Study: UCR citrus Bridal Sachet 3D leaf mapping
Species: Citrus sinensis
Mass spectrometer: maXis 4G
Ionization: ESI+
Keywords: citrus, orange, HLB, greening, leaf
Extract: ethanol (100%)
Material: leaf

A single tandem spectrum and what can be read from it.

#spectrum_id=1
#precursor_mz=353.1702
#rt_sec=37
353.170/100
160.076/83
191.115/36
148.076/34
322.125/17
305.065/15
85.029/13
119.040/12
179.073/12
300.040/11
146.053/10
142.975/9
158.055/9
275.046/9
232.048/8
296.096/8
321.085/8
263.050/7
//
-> Best ion formula, uncertain: C17H25N2O6+.
Peak assignments: 85.029 = C4H5O2+ | 148.076 = C9H10NO+ | 160.076 = C10H10NO+ | 322.125 = C16H20NO6+ | 353.170 = precursor
Ranked candidates for C17H24N2O6 [M+H]+: CNCCc1c[nH]c2ccc(OC3OC(CO)C(O)C(O)C3O)cc12 (18%) | CNCCc1c[nH]c2cccc(OC3OC(CO)C(O)C(O)C3O)c12 (in silico) (3%) | something else (79%)
